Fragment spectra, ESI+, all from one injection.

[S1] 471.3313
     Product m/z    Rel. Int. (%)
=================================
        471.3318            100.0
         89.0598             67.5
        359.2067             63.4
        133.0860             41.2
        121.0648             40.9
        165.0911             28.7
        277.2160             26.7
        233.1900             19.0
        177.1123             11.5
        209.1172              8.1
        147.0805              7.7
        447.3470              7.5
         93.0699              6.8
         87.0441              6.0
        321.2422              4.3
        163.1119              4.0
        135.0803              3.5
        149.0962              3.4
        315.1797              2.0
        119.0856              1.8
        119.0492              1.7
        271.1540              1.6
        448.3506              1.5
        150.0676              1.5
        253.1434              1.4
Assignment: Fragments: 359.2067 C18H31O7+, 121.0648 C8H9O+. Likely CC(C)(C)CC(C)(C)c1ccc(OCCOCCOCCOCCOCCOCCO)cc1 (C26H46O7, [M+H]+). Likely class: Benzene and substituted derivatives. Confidence 0.71. Eluted at 11 s.
Candidates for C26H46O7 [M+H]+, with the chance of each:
CC(C)(C)CC(C)(C)c1ccc(OCCOCCOCCOCCOCCOCCO)cc1 (0.71)
none of these (0.29)

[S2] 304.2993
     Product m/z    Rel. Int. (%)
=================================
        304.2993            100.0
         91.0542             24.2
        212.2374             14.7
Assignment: Assigned ions: 212.2374 C14H30N+, 91.0542 C7H7+. [M]+ of C21H38N: Benzododecinium, CCCCCCCCCCCC[N+](C)(C)Cc1ccccc1, or an isomer much like it. Likely class: Benzene and substituted derivatives. Confidence 0.97. Eluted at 307 s.
Candidates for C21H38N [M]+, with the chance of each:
Benzododecinium, CCCCCCCCCCCC[N+](C)(C)Cc1ccccc1 (0.97)
none of these (0.03)

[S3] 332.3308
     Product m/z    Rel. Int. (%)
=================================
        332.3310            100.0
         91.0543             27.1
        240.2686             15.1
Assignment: Fragment formulas: 240.2686 C16H34N+, 91.0543 C7H7+. [M]+ of C23H42N: Benzyl-dimethyl-tetradecylammonium, CCCCCCCCCCCCCC[N+](C)(C)Cc1ccccc1, or an isomer much like it. Likely class: Benzene and substituted derivatives. Confidence 0.97. Eluted at 320 s.
Candidates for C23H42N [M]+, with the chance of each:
Benzyl-dimethyl-tetradecylammonium, CCCCCCCCCCCCCC[N+](C)(C)Cc1ccccc1 (0.97)
none of these (0.03)

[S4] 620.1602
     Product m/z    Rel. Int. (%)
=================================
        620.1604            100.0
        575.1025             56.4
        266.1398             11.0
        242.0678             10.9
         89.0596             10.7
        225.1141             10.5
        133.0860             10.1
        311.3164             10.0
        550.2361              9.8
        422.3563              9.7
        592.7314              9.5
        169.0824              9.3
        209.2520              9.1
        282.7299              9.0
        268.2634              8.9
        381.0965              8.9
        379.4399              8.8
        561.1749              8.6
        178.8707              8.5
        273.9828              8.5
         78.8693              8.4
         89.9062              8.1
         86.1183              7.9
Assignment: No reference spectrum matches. No confident formula. Losses from the precursor: C2H7N to 575.1025. Small ions: 133.0860 C6H13O3+, 89.0596 C4H9O2+. Often a marker: 133.0860 (polyethylene glycol unit), 89.0596 (polyethylene glycol unit); isomers are possible. Eluted at 328 s.

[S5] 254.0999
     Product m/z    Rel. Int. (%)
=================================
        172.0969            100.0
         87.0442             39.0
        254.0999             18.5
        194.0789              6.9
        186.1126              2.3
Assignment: Fragments: 172.0969 C8H14NO3+, 87.0442 C4H7O2+. [M+Na]+ of C10H17NO5; best candidate, uncertain: 2-[acetyl(2-acetyloxyethyl)amino]ethyl acetate, CC(=O)OCCN(CCOC(C)=O)C(C)=O. Likely class: Carboxylic acids and derivatives. Confidence 0.65. Eluted at 331 s.
Candidates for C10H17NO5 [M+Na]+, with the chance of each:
2-[acetyl(2-acetyloxyethyl)amino]ethyl acetate, CC(=O)OCCN(CCOC(C)=O)C(C)=O (0.65)
none of these (0.35)

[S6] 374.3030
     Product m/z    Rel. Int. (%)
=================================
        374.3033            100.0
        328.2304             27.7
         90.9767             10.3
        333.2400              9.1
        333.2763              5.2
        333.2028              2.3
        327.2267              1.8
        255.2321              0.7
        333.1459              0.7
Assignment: Ion formula C22H41NNaO2+; adduct and structure open. Another ion of the same compound would help confirm this. Eluted at 335 s.

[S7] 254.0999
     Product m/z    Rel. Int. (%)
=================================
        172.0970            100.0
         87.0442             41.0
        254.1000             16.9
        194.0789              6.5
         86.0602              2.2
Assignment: Main product ions: 172.0970 C8H14NO3+, 87.0442 C4H7O2+. [M+Na]+ of C10H17NO5; best candidate, uncertain: 2-[acetyl(2-acetyloxyethyl)amino]ethyl acetate, CC(=O)OCCN(CCOC(C)=O)C(C)=O. Likely class: Carboxylic acids and derivatives. Confidence 0.65. Eluted at 383 s.
Candidates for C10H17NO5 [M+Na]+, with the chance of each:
2-[acetyl(2-acetyloxyethyl)amino]ethyl acetate, CC(=O)OCCN(CCOC(C)=O)C(C)=O (0.65)
none of these (0.35)

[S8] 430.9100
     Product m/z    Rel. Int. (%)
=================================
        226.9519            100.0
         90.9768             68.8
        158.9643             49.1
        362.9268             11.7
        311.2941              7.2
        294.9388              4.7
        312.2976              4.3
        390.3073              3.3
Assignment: Likely inorganic or metal-containing ion. Confidence 0.80. Eluted at 406 s.

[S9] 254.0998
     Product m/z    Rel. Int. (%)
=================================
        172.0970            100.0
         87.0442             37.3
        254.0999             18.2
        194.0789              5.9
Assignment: Fragment formulas: 194.0789 C8H13NNaO3+, 172.0970 C8H14NO3+, 87.0442 C4H7O2+. [M+Na]+ of C10H17NO5; best candidate, uncertain: 2-[acetyl(2-acetyloxyethyl)amino]ethyl acetate, CC(=O)OCCN(CCOC(C)=O)C(C)=O. Likely class: Carboxylic acids and derivatives. Confidence 0.65. Eluted at 425 s.
Candidates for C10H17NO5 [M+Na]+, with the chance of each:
2-[acetyl(2-acetyloxyethyl)amino]ethyl acetate, CC(=O)OCCN(CCOC(C)=O)C(C)=O (0.65)
none of these (0.35)

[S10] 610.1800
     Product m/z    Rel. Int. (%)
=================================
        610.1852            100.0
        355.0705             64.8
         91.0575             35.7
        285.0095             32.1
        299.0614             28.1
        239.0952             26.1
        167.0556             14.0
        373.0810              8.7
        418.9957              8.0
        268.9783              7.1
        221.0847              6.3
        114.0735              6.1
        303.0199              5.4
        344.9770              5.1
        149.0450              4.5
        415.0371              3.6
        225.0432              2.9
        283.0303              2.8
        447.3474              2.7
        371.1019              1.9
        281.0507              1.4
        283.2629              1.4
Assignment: Likely siloxane background ion. Confidence 0.95. Eluted at 438 s.

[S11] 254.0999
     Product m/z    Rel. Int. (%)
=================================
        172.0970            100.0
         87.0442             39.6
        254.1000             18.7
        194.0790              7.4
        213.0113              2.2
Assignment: Main product ions: 194.0790 C8H13NNaO3+, 172.0970 C8H14NO3+, 87.0442 C4H7O2+. [M+Na]+ of C10H17NO5; best candidate, uncertain: 2-[acetyl(2-acetyloxyethyl)amino]ethyl acetate, CC(=O)OCCN(CCOC(C)=O)C(C)=O. Likely class: Carboxylic acids and derivatives. Confidence 0.65. Eluted at 447 s.
Candidates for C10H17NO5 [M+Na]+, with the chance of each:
2-[acetyl(2-acetyloxyethyl)amino]ethyl acetate, CC(=O)OCCN(CCOC(C)=O)C(C)=O (0.65)
none of these (0.35)

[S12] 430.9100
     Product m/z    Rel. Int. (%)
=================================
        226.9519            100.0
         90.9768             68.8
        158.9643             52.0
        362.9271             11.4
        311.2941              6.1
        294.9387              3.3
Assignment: Likely inorganic or metal-containing ion. Confidence 0.80. Eluted at 449 s.

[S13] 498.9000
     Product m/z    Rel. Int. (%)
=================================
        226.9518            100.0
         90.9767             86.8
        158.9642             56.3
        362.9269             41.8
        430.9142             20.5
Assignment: Likely inorganic or metal-containing ion. Confidence 0.80. Eluted at 460 s.

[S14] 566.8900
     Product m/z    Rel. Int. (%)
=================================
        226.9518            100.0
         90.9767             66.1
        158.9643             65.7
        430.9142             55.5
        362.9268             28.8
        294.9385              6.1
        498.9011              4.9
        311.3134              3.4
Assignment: Likely inorganic or metal-containing ion. Confidence 0.80. Eluted at 460 s.

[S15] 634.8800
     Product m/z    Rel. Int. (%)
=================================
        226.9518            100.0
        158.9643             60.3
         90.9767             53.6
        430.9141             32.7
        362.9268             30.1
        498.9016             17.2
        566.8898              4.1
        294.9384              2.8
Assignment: Likely inorganic or metal-containing ion. Confidence 0.80. Eluted at 461 s.

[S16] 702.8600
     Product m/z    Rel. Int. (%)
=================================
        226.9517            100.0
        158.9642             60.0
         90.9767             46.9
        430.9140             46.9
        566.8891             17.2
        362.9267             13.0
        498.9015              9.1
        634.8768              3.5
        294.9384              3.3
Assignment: Reads as salt cluster ion (C10H10O20Na11+). Confidence 0.89. Eluted at 461 s.

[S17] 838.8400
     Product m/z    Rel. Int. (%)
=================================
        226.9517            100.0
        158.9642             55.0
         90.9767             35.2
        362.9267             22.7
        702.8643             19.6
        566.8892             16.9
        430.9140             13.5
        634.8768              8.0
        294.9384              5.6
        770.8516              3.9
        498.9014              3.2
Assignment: Reads as salt cluster ion (C12H8O20F6Na11+). This scan alone may not settle the call. Confidence 0.91. Eluted at 462 s.

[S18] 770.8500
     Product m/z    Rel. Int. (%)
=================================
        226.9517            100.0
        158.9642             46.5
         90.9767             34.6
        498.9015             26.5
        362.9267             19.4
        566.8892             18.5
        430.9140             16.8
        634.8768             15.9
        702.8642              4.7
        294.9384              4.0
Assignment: Reads as salt cluster ion (C11H7O18F6Na10+). This scan alone may not settle the call. Confidence 0.88. Eluted at 463 s.

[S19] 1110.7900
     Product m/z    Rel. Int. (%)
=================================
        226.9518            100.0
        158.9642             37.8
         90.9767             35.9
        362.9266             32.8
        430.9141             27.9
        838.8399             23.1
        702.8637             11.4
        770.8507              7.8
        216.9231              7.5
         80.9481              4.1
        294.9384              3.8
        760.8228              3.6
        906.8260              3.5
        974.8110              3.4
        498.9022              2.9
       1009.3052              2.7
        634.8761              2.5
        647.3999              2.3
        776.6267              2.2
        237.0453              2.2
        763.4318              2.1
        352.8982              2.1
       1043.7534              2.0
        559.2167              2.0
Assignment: Reads as salt cluster ion (C16H12O28F6Na15+). Confidence 0.89. Eluted at 464 s.

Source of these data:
Instrument: Q-Exactive
Study design: Non-targeted MS/MS screening of natural products from the methanotroph Methylobacter tundripaludum. Wild type, a knockout mutant and 15N-labelled cultures were analysed, along with chromatographic fractions for structure elucidation.
Sample: run type: blank
Project: Methylobacter Natural Product Discovery
